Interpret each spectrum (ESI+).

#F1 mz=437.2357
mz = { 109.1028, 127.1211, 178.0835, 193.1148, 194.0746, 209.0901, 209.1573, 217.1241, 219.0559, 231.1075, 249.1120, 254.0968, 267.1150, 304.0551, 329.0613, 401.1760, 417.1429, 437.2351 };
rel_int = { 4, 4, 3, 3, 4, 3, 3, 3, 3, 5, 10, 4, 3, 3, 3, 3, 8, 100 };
Tentative composition C18H38NaO10+. Another ion of the same compound would help confirm this. Retention time: 3.0 min.

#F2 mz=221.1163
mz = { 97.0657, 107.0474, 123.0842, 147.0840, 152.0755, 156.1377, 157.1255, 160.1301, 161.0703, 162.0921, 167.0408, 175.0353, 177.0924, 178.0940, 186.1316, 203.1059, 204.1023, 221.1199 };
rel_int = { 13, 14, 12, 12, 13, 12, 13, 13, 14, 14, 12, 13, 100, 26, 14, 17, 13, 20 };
Mass differences fit H2O to 203.1059. Fragments with one fitting formula: 97.0657 C6H9O+. Retention time: 3.4 min.

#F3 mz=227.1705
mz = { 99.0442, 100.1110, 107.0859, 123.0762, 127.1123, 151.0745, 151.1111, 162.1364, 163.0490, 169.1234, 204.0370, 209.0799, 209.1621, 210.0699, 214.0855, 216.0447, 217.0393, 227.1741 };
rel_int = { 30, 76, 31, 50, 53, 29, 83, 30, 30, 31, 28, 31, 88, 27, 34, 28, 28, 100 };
Unknown. Retention time: 0.9 min.

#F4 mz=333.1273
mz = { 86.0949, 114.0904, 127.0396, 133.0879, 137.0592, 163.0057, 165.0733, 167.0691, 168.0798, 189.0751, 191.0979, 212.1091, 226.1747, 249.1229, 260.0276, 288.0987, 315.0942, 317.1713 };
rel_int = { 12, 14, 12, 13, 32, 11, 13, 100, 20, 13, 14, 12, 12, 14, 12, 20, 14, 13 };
The ion at 167.0691 would be the monomer if this is a proton-bound dimer. Fragments with one fitting formula: 127.0396 C6H7O3+. Retention time: 2.7 min.

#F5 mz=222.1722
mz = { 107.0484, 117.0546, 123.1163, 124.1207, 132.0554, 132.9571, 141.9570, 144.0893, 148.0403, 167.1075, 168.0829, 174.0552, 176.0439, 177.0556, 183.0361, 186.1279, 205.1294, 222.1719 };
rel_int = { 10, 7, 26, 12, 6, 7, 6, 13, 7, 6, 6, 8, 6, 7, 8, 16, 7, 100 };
No annotation. Retention time: 2.7 min.

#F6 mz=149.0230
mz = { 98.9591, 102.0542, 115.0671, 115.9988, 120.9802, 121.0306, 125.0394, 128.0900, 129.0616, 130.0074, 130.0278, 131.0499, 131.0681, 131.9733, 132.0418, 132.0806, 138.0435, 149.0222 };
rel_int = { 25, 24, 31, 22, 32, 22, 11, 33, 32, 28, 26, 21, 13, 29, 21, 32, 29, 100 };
Tentative composition C8H5O3+. A better scan would help confirm this. Much of the strong signal is not assigned to this ion. Retention time: 1.1 min.

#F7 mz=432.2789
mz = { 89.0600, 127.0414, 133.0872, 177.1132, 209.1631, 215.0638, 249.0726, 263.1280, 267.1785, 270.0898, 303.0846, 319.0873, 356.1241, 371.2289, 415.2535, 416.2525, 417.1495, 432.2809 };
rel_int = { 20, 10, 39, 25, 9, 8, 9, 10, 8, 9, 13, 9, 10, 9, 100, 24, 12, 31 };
annotation = ["C4H9O2+", "", "", "C8H17O4+", "", "", "", "", "C12H27O6+ (loss of C6H15NO4)", "", "", "", "", "C16H35O9+ (loss of C2H7NO)", "C18H39O10+ (loss of NH3)", "", "", "C18H42NO10+ (precursor)"]
Tentative composition C18H42NO10+. This spectrum alone may not be enough to confirm it. Estimated probability 0.63. Retention time: 3.0 min.
Candidates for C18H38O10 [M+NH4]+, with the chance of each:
- Nonaethylene glycol, OCCOCCOCCOCCOCCOCCOCCOCCOCCO, p=0.41
- something else, p=0.59

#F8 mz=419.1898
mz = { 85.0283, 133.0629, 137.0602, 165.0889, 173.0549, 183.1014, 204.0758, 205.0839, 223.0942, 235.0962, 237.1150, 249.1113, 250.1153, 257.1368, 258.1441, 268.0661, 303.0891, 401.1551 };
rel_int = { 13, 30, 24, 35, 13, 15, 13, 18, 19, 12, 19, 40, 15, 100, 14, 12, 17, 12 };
Mass differences fit C6H10O5 to 257.1368. Fragments with one fitting formula: 173.0549 C6H9N2O4+, 85.0283 C4H5O2+. Retention time: 2.8 min.

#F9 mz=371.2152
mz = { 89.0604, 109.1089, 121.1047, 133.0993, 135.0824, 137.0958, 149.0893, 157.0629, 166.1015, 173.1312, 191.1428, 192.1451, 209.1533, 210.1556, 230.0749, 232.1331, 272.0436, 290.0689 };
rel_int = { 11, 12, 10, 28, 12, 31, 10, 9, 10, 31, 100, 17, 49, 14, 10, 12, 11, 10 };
Fragments with one fitting formula: 89.0604 C4H9O2+. Retention time: 2.9 min.

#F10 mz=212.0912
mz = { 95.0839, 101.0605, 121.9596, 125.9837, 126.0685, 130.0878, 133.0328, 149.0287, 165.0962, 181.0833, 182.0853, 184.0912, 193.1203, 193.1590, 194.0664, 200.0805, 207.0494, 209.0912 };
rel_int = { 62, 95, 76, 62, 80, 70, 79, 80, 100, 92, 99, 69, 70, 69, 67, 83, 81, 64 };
Tentative composition C8H15NNaO4+. Another ion of the same compound would help confirm this. Much of the strong signal is not assigned to this ion. Retention time: 1.9 min.

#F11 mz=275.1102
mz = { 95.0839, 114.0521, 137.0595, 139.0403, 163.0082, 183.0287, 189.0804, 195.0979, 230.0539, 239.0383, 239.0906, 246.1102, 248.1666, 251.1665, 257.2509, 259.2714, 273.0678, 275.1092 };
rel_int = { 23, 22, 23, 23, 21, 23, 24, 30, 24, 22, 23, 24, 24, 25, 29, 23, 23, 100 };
Unassigned. Retention time: 2.2 min.

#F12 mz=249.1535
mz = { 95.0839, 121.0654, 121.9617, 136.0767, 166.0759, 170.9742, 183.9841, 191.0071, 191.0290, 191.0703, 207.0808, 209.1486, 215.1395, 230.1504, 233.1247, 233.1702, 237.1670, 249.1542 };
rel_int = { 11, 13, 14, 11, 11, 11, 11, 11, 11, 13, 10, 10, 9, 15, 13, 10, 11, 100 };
Unknown. Retention time: 1.5 min.

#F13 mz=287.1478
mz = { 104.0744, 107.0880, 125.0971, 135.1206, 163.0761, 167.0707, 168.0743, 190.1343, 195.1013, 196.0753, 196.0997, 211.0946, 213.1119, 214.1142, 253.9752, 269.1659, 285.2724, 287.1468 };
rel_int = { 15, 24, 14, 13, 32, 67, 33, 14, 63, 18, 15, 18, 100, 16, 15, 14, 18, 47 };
Tentative composition C14H23O6+. A better scan would help confirm this. Much of the strong signal is not assigned to this ion. Retention time: 2.8 min.

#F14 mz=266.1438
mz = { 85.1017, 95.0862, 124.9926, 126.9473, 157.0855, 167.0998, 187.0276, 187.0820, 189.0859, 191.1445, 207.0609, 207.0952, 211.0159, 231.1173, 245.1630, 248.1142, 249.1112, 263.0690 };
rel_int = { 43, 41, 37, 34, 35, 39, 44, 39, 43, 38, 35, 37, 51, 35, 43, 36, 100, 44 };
Fragments with one fitting formula: 95.0862 C7H11+, 85.1017 C6H13+. Retention time: 1.9 min.

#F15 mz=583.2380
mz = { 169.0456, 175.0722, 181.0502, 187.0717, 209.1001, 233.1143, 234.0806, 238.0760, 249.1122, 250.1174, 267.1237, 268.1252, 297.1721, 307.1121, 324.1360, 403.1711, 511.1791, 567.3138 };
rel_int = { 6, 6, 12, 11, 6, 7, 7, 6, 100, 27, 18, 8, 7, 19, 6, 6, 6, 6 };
annotation = ["", "", "C9H9O4+", "", "", "", "", "", "C14H17O4+", "", "C14H19O5+", "", "", "C23H15O+", "", "", "C24H31O12+ (loss of C4H8O)", ""]
Ion C28H39O13+, likely [M+H]+ of C28H38O13; structure open. Estimated probability 1.00. Retention time: 3.2 min.
Candidates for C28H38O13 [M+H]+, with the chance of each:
- Lyoniresinol 9'-glucoside, COc1cc(C2c3c(cc(OC)c(O)c3OC)CC(CO)C2COC2OC(CO)C(O)C(O)C2O)cc(OC)c1O, p=0.30
- COc1cc(C2c3cc(OC)c(OC4OC(CO)C(O)C(O)C4O)c(OC)c3CC(CO)C2CO)cc(OC)c1O, p=0.08
- Lyoniresinol 9-glucoside, COc1cc(C2c3c(cc(OC)c(O)c3OC)CC(COC3OC(CO)C(O)C(O)C3O)C2CO)cc(OC)c1O, p=0.07
- COc1cc(C2c3c(cc(OC)c(OC)c3O)CC(COC3OC(CO)C(O)C(O)C3O)C2CO)cc(O)c1OC, p=0.03
- something else, p=0.52

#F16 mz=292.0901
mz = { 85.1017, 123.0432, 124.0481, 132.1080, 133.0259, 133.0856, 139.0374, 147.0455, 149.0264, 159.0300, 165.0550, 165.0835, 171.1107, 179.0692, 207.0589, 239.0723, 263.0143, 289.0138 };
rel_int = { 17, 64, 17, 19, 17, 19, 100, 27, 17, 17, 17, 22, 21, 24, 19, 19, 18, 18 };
Fragments with one fitting formula: 85.1017 C6H13+. Retention time: 1.2 min.

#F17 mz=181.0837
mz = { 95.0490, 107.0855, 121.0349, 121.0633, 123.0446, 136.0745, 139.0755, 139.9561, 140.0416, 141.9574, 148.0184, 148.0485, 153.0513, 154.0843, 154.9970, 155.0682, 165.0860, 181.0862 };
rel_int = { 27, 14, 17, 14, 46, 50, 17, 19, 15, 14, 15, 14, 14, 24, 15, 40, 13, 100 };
Mass differences fit C2H4 to 153.0513, C2H4O2 to 121.0633. Fragments with one fitting formula: 123.0446 C7H7O2+. Retention time: 3.0 min.

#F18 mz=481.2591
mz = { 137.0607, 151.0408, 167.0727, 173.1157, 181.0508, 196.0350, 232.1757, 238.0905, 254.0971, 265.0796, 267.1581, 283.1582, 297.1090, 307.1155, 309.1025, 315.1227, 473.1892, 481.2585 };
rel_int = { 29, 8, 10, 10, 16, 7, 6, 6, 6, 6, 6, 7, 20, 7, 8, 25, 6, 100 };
Fragments with one fitting formula: 137.0607 C8H9O2+. Retention time: 3.1 min.

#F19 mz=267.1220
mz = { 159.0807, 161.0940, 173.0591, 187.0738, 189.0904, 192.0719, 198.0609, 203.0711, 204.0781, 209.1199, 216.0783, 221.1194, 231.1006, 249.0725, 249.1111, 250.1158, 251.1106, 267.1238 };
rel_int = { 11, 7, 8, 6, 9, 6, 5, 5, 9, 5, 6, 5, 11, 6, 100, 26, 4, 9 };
annotation = ["C11H11O+ (loss of C3H8O4)", "", "C11H9O2+ (loss of C3H10O3)", "", "C12H13O2+ (loss of C2H6O3)", "", "", "C12H11O3+ (loss of C2H8O2)", "", "", "", "", "C14H15O3+ (loss of 2 H2O)", "", "C14H17O4+ (loss of H2O)", "", "", "C14H19O5+ (precursor)"]
Tentative composition C14H19O5+. Estimated probability 0.59. Retention time: 2.7 min.

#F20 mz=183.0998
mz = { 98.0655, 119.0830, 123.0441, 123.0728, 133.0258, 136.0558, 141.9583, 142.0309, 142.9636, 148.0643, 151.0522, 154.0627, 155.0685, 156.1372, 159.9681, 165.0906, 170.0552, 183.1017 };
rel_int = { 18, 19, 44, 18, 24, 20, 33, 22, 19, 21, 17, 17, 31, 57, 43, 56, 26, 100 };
Mass differences fit C2H4 to 155.0685, CH2O2 + H2O to 119.0830. Retention time: 2.5 min.

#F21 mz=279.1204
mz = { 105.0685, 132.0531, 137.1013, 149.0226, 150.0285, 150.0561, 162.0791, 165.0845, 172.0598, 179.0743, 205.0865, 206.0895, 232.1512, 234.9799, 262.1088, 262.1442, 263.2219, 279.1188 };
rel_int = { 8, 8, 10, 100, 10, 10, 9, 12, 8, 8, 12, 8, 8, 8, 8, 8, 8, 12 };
annotation = ["", "", "", "C8H5O3+ (loss of C5H15NaO2)", "", "", "", "", "", "", "C12H13O3+ (loss of CH7NaO2)", "", "", "", "", "", "", "C13H20NaO5+ (precursor)"]
Tentative composition C13H20NaO5+. Another ion of the same compound would help confirm this. Estimated probability 0.62. Retention time: 2.9 min.

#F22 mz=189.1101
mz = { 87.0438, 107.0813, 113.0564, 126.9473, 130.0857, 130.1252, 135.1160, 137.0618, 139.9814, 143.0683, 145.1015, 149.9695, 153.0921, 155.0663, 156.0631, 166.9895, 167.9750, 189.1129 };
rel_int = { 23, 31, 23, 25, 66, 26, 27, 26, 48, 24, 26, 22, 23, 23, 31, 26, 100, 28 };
Mass differences fit C2H6O to 143.0683. Fragments with one fitting formula: 87.0438 C4H7O2+. Retention time: 1.9 min.

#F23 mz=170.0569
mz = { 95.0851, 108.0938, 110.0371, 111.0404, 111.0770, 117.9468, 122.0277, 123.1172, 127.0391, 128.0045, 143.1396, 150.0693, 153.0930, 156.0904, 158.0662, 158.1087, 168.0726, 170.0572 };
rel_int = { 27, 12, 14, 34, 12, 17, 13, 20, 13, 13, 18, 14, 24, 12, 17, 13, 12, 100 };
Unassigned. Retention time: 3.1 min.

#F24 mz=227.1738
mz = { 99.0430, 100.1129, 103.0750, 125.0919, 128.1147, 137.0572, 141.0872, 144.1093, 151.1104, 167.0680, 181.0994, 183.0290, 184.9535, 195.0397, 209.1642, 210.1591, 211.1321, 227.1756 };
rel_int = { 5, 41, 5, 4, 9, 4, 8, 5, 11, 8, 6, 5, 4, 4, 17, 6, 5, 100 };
Fragments with one fitting formula: 100.1129 C6H14N+. Retention time: 2.0 min.

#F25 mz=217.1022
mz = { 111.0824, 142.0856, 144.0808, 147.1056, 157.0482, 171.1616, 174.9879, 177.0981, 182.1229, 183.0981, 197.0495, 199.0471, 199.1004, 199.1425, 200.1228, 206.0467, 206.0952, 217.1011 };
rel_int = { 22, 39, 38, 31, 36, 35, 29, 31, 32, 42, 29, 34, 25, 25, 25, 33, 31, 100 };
Unknown. Retention time: 2.4 min.

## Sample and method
Listed for the study as a whole: Homo sapiens, environmental samples
Acquired on: maXis
Preparation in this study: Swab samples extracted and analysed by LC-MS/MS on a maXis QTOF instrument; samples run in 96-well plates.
Run details: material: house wall surface
Dataset: Amazon skin and environmental samples
